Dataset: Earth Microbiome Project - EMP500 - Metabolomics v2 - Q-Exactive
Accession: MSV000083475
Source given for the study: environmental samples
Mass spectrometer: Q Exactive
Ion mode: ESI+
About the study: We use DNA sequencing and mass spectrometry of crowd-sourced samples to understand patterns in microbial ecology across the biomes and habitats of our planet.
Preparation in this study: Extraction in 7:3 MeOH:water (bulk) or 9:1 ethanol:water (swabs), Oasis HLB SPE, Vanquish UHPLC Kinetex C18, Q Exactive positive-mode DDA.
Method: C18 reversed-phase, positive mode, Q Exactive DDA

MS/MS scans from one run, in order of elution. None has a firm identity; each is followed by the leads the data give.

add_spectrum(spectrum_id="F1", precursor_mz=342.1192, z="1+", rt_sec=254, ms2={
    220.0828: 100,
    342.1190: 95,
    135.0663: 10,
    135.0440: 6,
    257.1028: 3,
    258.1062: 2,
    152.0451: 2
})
Tentatively clathridine A, CN1C(=O)N=C(Nc2nc(Cc3ccc4c(c3)OCO4)cn2C)C1=O or a related isomer (C16H15N5O4, [M+H]+). Estimated probability 0.50.
Assigned peaks: 135.0440 C8H7O2+; 135.0663 C6H7N4+; 220.0828 C9H10N5O2+; 342.1190 C16H16N5O4+ (precursor)
Ranked candidates for C16H15N5O4 [M+H]+: clathridine A, CN1C(=O)N=C(Nc2nc(Cc3ccc4c(c3)OCO4)cn2C)C1=O: 0.33; CNC1=NC(=Nc2nc(Cc3ccc4c(c3)OCO4)cn2C)C(=O)O1: 0.20; something else: 0.47

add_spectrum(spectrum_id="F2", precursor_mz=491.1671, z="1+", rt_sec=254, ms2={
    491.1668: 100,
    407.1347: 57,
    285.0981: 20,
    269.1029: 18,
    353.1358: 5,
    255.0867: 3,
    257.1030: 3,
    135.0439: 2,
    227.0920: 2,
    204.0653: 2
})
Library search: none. Formula: undetermined.

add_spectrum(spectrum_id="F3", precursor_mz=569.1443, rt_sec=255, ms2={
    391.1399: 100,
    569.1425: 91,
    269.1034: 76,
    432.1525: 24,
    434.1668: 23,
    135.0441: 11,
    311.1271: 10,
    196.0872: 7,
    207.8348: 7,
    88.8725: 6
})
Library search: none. Formula: undetermined.

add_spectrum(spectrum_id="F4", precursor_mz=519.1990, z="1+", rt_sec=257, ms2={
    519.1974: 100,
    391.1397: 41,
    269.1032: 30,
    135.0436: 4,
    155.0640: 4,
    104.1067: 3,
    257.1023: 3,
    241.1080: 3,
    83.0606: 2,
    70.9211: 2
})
Best ion formula, uncertain: C25H36KO9+. This ion alone may not settle the call.

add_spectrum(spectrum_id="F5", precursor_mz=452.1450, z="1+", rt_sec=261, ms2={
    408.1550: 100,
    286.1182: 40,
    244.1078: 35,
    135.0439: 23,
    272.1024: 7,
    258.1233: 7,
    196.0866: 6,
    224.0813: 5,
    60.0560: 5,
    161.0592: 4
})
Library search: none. Formula candidates: C23H22N3O7+ (95% of fragment height). Top candidate: [M+H]+ of C23H21N3O7. Under C23H22N3O7+: assigned ions: 408.1550 C22H22N3O5+, 286.1182 C15H16N3O3+, 272.1024 C14H14N3O3+, 258.1233 C14H16N3O2+, 244.1078 C13H14N3O2+, 224.0813 C13H10N3O+, 196.0866 C12H10N3+, 161.0592 C10H9O2+, 135.0439 C8H7O2+. Losses from the precursor: CO2 to 408.1550.

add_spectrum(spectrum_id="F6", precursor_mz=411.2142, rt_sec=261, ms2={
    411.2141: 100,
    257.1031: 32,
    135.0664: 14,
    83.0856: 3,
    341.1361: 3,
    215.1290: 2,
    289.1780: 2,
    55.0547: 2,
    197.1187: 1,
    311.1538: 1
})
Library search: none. Formula: undetermined. Small ions: 135.0664 C6H7N4+, 83.0856 C6H11+.

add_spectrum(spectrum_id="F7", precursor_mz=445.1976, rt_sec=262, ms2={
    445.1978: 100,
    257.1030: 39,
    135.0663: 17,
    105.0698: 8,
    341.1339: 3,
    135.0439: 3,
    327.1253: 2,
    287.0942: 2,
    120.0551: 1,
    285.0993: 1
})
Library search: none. Formula candidates: C24H25N6O3+ (74% of fragment height). Small ions: 135.0663 C6H7N4+, 105.0698 C8H9+.

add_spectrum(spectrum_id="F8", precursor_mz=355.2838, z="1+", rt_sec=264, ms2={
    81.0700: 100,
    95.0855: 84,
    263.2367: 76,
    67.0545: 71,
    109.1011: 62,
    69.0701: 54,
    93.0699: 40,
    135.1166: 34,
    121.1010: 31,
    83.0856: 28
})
Likely formula C21H38O4 ([M+H]+, ion C21H39O4+). Estimated probability 0.92.
Assigned peaks: 67.0545 C5H7+; 69.0701 C5H9+; 81.0700 C6H9+; 83.0856 C6H11+; 93.0699 C7H9+; 95.0855 C7H11+; 109.1011 C8H13+; 121.1010 C9H13+; 135.1166 C10H15+; 263.2367 C18H31O+ (loss of C3H8O3)

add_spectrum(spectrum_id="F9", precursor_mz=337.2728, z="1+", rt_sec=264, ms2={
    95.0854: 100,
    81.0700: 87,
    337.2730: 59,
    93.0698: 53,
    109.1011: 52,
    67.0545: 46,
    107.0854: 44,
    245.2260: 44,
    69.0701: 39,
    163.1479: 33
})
Likely formula C21H38O4 ([M+H-H2O]+, ion C21H37O3+). Estimated probability 0.86.
Assigned peaks: 67.0545 C5H7+; 69.0701 C5H9+; 81.0700 C6H9+; 93.0698 C7H9+; 95.0854 C7H11+; 107.0854 C8H11+; 109.1011 C8H13+; 163.1479 C12H19+; 245.2260 C18H29+ (loss of C3H8O3); 337.2730 C21H37O3+ (precursor)

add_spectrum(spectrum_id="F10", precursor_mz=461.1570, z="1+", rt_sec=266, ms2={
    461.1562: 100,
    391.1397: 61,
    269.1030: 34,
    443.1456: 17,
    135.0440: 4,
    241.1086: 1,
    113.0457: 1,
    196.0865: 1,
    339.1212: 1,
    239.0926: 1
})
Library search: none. Formula: undetermined. Losses from the precursor: H2O to 443.1456.

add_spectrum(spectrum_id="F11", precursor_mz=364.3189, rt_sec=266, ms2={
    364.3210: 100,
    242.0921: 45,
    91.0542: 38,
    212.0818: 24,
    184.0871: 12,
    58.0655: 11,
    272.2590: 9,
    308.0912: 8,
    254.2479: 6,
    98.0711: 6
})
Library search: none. Formula: undetermined. Small ions: 98.0711 C4H8N3+, 91.0542 C7H7+, 58.0655 C3H8N+.

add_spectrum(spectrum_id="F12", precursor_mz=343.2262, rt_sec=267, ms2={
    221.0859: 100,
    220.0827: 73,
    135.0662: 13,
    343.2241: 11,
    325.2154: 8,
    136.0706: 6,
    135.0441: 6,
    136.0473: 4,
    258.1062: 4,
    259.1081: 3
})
Composition C22H31O3+; not identified further. This scan alone may not settle the call.

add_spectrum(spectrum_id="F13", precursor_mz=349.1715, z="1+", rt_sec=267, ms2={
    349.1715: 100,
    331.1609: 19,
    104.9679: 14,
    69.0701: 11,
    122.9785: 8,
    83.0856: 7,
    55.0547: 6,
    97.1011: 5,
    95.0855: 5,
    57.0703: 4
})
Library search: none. Formula: undetermined. Losses from the precursor: H2O to 331.1609. Small ions: 97.1011 C7H13+, 95.0855 C7H11+, 83.0856 C6H11+, 69.0701 C5H9+.

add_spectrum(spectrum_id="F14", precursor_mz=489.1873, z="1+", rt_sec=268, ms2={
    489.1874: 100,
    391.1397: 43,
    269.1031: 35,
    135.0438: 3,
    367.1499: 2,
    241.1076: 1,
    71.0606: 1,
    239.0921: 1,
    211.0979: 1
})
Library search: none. Formula candidates: C25H33N2O4S2+ (96% of fragment height).

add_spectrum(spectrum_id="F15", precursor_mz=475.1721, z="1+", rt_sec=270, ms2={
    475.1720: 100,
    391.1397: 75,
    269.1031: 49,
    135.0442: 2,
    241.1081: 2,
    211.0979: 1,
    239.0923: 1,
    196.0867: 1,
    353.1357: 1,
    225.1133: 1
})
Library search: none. Formula: undetermined.
